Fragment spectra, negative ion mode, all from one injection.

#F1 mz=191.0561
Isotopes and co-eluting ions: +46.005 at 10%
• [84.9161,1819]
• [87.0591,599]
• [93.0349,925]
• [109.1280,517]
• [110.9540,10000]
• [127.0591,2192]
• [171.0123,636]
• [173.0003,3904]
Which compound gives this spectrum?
Best ion formula, uncertain: C7H11O6-. This scan alone may not settle the call. Much of the strong signal is not assigned to this ion. Retention 1148 s. Energy setting: 35.

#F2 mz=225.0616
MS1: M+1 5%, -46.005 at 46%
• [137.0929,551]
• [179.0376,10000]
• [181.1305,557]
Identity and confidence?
Best ion formula, uncertain: C7H13O8-. This ion alone may not settle the call. Much of the strong signal is not assigned to this ion. Retention 1152 s. Energy setting: 35.

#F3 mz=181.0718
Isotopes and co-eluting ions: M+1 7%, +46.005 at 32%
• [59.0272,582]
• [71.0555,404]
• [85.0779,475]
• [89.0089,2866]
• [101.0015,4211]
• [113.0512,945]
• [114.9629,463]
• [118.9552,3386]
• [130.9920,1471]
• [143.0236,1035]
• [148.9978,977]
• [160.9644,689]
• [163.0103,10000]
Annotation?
Best ion formula, uncertain: C6H13O6-. This scan alone may not settle the call. Much of the strong signal is not assigned to this ion. Retention 1165 s. Energy setting: 35.

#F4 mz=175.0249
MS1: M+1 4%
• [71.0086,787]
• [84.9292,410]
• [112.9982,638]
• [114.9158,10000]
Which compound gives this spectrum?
Reads as inorganic or metal-containing ion. This scan alone may not settle the call. Estimated probability 0.78. Retention 1166 s. Energy setting: 35.

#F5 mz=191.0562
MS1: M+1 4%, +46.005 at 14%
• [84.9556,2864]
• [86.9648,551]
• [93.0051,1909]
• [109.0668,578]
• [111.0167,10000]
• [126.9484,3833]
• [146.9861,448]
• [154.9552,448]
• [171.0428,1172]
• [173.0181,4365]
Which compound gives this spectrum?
Best ion formula, uncertain: C7H11O6-. This scan alone may not settle the call. Much of the strong signal is not assigned to this ion. Retention 1179 s. Energy setting: 35.

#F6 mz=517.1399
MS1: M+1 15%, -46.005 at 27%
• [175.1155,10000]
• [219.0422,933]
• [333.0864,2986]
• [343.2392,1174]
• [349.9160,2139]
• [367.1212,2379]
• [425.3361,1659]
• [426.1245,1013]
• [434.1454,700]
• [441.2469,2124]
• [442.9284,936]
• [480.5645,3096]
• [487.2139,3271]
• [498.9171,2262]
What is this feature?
Best ion formula, uncertain: C18H29O17-. This scan alone may not settle the call. Much of the strong signal is not assigned to this ion. Retention 1180 s. Energy setting: 35.

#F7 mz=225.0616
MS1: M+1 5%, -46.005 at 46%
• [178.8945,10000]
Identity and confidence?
Best ion formula, uncertain: C7H13O8-. Much of the strong signal is not assigned to this ion. Retention 1187 s. Energy setting: 35.

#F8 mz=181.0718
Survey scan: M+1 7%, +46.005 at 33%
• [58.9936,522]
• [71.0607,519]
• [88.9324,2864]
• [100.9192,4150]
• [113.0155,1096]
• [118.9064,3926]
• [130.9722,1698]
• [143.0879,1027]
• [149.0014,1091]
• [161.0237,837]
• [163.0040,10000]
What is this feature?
Best ion formula, uncertain: C6H13O6-. This scan alone may not settle the call. Much of the strong signal is not assigned to this ion. Retention 1192 s. Energy setting: 35.

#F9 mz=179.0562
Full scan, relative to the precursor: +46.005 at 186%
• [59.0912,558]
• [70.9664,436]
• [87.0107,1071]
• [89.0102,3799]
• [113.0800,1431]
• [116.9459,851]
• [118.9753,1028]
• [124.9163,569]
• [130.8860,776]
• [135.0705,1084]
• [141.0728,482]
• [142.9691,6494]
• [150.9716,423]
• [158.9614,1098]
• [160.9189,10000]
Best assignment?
Best ion formula, uncertain: C6H11O6-. This scan alone may not settle the call. Much of the strong signal is not assigned to this ion. Retention 1197 s. Energy setting: 35.

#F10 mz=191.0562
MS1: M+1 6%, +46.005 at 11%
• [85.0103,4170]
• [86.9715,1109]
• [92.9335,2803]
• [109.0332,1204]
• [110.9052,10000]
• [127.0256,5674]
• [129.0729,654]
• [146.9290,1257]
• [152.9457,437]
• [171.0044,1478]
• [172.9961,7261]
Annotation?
Best ion formula, uncertain: C7H11O6-. Much of the strong signal is not assigned to this ion. Retention 1210 s. Energy setting: 35.

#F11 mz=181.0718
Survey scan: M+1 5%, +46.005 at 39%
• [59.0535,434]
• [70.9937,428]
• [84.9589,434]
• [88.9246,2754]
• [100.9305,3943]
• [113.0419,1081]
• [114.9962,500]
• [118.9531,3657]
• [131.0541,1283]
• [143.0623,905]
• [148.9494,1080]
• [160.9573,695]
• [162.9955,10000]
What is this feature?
Best ion formula, uncertain: C6H13O6-. Much of the strong signal is not assigned to this ion. Retention 1219 s. Energy setting: 35.

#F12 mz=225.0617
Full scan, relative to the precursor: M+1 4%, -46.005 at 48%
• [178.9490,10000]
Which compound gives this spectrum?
Best ion formula, uncertain: C7H13O8-. This scan alone may not settle the call. Much of the strong signal is not assigned to this ion. Retention 1220 s. Energy setting: 35.

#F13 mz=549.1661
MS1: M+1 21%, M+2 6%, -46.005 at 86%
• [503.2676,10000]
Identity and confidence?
Best ion formula, uncertain: C19H33O18-. This scan alone may not settle the call. Much of the strong signal is not assigned to this ion. Retention 1223 s. Energy setting: 35.

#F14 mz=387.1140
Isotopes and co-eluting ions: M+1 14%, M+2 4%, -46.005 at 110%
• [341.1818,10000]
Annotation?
Best ion formula, uncertain: C13H23O13-. This scan alone may not settle the call. Much of the strong signal is not assigned to this ion. Retention 1234 s. Energy setting: 35.

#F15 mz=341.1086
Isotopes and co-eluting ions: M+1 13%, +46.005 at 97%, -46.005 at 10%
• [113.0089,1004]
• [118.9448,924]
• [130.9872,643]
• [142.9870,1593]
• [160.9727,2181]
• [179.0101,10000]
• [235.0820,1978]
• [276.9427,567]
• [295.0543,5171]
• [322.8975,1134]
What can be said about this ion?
Best ion formula, uncertain: C12H21O11-. This ion alone may not settle the call. Much of the strong signal is not assigned to this ion. Retention 1238 s. Energy setting: 35.

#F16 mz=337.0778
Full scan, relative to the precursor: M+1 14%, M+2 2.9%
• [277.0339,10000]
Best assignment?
Best ion formula, uncertain: C12H17O11-. This scan alone may not settle the call. Much of the strong signal is not assigned to this ion. Retention 1242 s. Energy setting: 35.

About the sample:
Listed for the study as a whole: Petroselinum crispum, blank sample
Acquired on: LTQ-FT (Thermo Fisher Scientific)
Run details: treatment: greenhouse grown, 34S labeled; organism: Petroselinum crispum; tissue: shoot; cultivar: Paramount
Dataset: LC-MS analysis of parsley
Repository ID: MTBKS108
